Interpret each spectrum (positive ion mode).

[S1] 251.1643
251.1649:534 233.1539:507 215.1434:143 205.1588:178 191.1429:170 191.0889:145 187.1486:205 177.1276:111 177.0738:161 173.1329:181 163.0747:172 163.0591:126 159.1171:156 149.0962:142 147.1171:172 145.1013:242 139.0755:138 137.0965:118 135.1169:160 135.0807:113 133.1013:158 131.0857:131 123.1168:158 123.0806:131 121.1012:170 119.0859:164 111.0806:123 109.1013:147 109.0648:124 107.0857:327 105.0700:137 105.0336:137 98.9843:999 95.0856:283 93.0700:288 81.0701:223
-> C15H23O3+; most likely C15H22O3 as [M+H]+. No structure assigned. Confidence 0.84. Retention time: 580 s.
Peaks:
m/z 81.0701 C6H9+
m/z 93.0700 C7H9+
m/z 95.0856 C7H11+
m/z 105.0336 C7H5O+
m/z 105.0700 C8H9+
m/z 107.0857 C8H11+
m/z 109.0648 C7H9O+
m/z 109.1013 C8H13+
m/z 111.0806 C7H11O+
m/z 119.0859 C9H11+
m/z 121.1012 C9H13+
m/z 123.0806 C8H11O+
m/z 123.1168 C9H15+
m/z 131.0857 C10H11+
m/z 133.1013 C10H13+
m/z 135.0807 C9H11O+
m/z 135.1169 C10H15+
m/z 137.0965 C9H13O+
m/z 139.0755 C8H11O2+
m/z 145.1013 C11H13+
m/z 147.1171 C11H15+
m/z 149.0962 C10H13O+
m/z 159.1171 C12H15+ loss of C3H8O3
m/z 163.0747 C10H11O2+ loss of C5H12O
m/z 173.1329 C13H17+ loss of C2H6O3
m/z 177.1276 C12H17O+ loss of C3H6O2
m/z 187.1486 C14H19+ loss of CH2O2 + H2O
m/z 191.1429 C13H19O+ loss of C2H4O2
m/z 205.1588 C14H21O+ loss of CH2O2
m/z 215.1434 C15H19O+ loss of 2 H2O
m/z 233.1539 C15H21O2+ loss of H2O
m/z 251.1649 precursor

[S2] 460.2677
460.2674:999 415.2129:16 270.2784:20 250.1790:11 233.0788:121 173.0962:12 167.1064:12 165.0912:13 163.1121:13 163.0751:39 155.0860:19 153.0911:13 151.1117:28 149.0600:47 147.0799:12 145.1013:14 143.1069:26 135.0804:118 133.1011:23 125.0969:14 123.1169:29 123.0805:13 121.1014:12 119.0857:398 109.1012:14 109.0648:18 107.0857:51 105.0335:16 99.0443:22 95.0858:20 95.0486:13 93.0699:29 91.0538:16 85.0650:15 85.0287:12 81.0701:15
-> Candidate ion formulas, none certain: C24H39NNaO6+, score 0.18. Fragments with one fitting formula: 151.1117 C10H15O+, 143.1069 C8H15O2+, 135.0804 C9H11O+, 133.1011 C10H13+, 123.1169 C9H15+, 119.0857 C9H11+, 107.0857 C8H11+, 99.0443 C5H7O2+, 93.0699 C7H9+. Retention time: 599 s.

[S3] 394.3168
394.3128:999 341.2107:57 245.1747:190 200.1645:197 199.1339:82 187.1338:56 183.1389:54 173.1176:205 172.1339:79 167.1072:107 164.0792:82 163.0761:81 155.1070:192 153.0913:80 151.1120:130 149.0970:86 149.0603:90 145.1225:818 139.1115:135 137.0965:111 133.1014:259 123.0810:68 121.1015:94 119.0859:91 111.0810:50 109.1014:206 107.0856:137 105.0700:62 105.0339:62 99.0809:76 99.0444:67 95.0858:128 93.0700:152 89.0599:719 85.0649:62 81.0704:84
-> Candidate ion formulas, none certain: C20H44NO6+, score 0.81. Assuming C20H44NO6+: peaks explained: 200.1645 C11H22NO2+, 199.1339 C11H19O3+, 187.1338 C10H19O3+, 183.1389 C11H19O2+, 173.1176 C9H17O3+, 172.1339 C9H18NO2+, 167.1072 C10H15O2+, 163.0761 C10H11O2+, 155.1070 C9H15O2+, 153.0913 C9H13O2+, 151.1120 C10H15O+, 149.0970 C10H13O+, 149.0603 C9H9O2+, 145.1225 C8H17O2+, 139.1115 C9H15O+, 137.0965 C9H13O+, 133.1014 C10H13+, 123.0810 C8H11O+, 121.1015 C9H13+, 119.0859 C9H11+, 111.0810 C7H11O+, 109.1014 C8H13+, 107.0856 C8H11+, 105.0700 C8H9+, 105.0339 C7H5O+, 99.0809 C6H11O+, 99.0444 C5H7O2+, 95.0858 C7H11+, 93.0700 C7H9+, 89.0599 C4H9O2+, 85.0649 C5H9O+, 81.0704 C6H9+. Retention time: 581 s.

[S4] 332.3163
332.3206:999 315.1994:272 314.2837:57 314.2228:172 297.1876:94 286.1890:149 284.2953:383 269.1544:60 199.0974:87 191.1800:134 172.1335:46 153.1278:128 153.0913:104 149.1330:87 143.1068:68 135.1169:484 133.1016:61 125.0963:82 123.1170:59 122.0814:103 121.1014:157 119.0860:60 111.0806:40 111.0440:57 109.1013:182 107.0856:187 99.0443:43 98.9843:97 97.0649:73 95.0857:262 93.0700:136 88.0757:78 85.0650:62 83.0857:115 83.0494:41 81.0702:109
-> Fragments with one fitting formula: 125.0963 C8H13O+, 123.1170 C9H15+, 122.0814 C4H12NO3+, 121.1014 C9H13+, 119.0860 C9H11+, 111.0806 C7H11O+, 111.0440 C6H7O2+, 109.1013 C8H13+, 107.0856 C8H11+, 99.0443 C5H7O2+, 97.0649 C6H9O+, 95.0857 C7H11+, 93.0700 C7H9+, 88.0757 C4H10NO+, 85.0650 C5H9O+, 83.0857 C6H11+, 83.0494 C5H7O+, 81.0702 C6H9+. Retention time: 588 s.

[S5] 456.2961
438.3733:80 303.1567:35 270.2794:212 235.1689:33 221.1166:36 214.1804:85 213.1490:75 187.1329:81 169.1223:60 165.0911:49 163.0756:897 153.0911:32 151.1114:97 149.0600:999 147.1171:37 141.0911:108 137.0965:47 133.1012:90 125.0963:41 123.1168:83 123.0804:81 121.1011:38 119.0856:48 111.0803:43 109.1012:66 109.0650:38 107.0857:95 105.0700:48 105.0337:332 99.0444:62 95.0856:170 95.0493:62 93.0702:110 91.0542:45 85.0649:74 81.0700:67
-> Ion formula probably C24H42NO7+. Confidence 0.84. Retention time: 599 s.
Peaks:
m/z 81.0700 C6H9+
m/z 85.0649 C5H9O+
m/z 91.0542 C7H7+
m/z 93.0702 C7H9+
m/z 95.0493 C6H7O+
m/z 95.0856 C7H11+
m/z 99.0444 C5H7O2+
m/z 105.0337 C7H5O+
m/z 105.0700 C8H9+
m/z 107.0857 C8H11+
m/z 109.1012 C8H13+
m/z 111.0803 C7H11O+
m/z 119.0856 C9H11+
m/z 123.0804 C8H11O+
m/z 123.1168 C9H15+
m/z 125.0963 C8H13O+
m/z 133.1012 C10H13+
m/z 137.0965 C9H13O+
m/z 141.0911 C8H13O2+
m/z 149.0600 C9H9O2+
m/z 151.1114 C10H15O+
m/z 163.0756 C10H11O2+
m/z 165.0911 C10H13O2+
m/z 169.1223 C10H17O2+
m/z 187.1329 C10H19O3+
m/z 213.1490 C12H21O3+
m/z 214.1804 C12H24NO2+
m/z 270.2794 C17H36NO+

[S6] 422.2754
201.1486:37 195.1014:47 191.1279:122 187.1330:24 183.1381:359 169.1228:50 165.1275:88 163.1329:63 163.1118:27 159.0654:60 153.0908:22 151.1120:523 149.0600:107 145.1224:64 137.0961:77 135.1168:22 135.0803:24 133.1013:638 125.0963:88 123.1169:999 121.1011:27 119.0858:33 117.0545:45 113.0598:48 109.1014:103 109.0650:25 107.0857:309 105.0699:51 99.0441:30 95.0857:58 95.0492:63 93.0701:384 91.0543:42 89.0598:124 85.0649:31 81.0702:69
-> C20H40NO8+; most likely C20H36O8 as [M+NH4]+. No structure assigned. A better scan would help confirm this. Confidence 0.92. Retention time: 594 s.
Peaks:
m/z 81.0702 C6H9+
m/z 89.0598 C4H9O2+
m/z 91.0543 C7H7+
m/z 93.0701 C7H9+
m/z 95.0492 C6H7O+
m/z 95.0857 C7H11+
m/z 105.0699 C8H9+
m/z 107.0857 C8H11+
m/z 109.1014 C8H13+
m/z 113.0598 C6H9O2+
m/z 117.0545 C5H9O3+
m/z 123.1169 C9H15+
m/z 125.0963 C8H13O+
m/z 133.1013 C10H13+
m/z 137.0961 C9H13O+
m/z 145.1224 C8H17O2+
m/z 149.0600 C9H9O2+
m/z 151.1120 C10H15O+
m/z 159.0654 C7H11O4+
m/z 163.1329 C8H19O3+
m/z 165.1275 C11H17O+
m/z 169.1228 C10H17O2+
m/z 183.1381 C11H19O2+
m/z 191.1279 C9H19O4+
m/z 195.1014 C11H15O3+

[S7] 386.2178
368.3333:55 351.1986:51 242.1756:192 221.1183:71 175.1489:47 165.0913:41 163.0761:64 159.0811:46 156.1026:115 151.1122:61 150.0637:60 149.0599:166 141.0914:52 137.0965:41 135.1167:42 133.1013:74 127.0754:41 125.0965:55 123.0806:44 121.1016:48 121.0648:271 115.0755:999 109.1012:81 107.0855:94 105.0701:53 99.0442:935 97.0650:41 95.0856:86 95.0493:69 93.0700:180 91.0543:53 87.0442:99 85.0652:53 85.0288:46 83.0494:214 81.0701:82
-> Ion formula probably C19H32NO7+. Confidence 0.63. Retention time: 597 s.
Peaks:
m/z 81.0701 C6H9+
m/z 83.0494 C5H7O+
m/z 85.0288 C4H5O2+
m/z 85.0652 C5H9O+
m/z 87.0442 C4H7O2+
m/z 91.0543 C7H7+
m/z 93.0700 C7H9+
m/z 95.0493 C6H7O+
m/z 95.0856 C7H11+
m/z 97.0650 C6H9O+
m/z 99.0442 C5H7O2+
m/z 105.0701 C8H9+
m/z 107.0855 C8H11+
m/z 109.1012 C8H13+
m/z 115.0755 C6H11O2+
m/z 121.0648 C8H9O+
m/z 121.1016 C9H13+
m/z 123.0806 C8H11O+
m/z 125.0965 C8H13O+
m/z 127.0754 C7H11O2+
m/z 133.1013 C10H13+
m/z 135.1167 C10H15+
m/z 137.0965 C9H13O+
m/z 141.0914 C8H13O2+
m/z 149.0599 C9H9O2+
m/z 151.1122 C10H15O+
m/z 156.1026 C8H14NO2+
m/z 159.0811 C11H11O+
m/z 163.0761 C10H11O2+
m/z 165.0913 C10H13O2+
m/z 175.1489 C13H19+
m/z 221.1183 C13H17O3+
m/z 242.1756 C13H24NO3+

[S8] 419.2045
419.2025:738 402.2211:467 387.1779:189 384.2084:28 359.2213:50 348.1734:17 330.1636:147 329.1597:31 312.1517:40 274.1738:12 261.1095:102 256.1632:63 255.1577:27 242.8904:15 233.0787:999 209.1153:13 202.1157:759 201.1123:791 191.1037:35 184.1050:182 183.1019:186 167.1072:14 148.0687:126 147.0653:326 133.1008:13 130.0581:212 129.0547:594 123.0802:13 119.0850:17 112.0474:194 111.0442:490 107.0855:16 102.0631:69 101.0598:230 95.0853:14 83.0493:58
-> C21H32NaO7+; most likely C21H32O7 as [M+Na]+. No structure assigned. Confidence 0.86. Retention time: 584 s.
Peaks:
m/z 83.0493 C5H7O+
m/z 101.0598 C5H9O2+
m/z 111.0442 C6H7O2+
m/z 129.0547 C6H9O3+
m/z 147.0653 C6H11O4+
m/z 183.1019 C10H15O3+
m/z 201.1123 C10H17O4+
m/z 233.0787 C11H14NaO4+
m/z 261.1095 C13H18NaO4+
m/z 387.1779 C20H28NaO6+ loss of CH4O
m/z 419.2025 precursor

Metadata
Source given for the study: environmental samples
Mass spectrometer: Q Exactive
Study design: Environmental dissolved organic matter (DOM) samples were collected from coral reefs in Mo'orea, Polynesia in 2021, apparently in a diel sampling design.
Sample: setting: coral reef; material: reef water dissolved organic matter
Data set: Moorea2021 Diel PearlJam Recharge
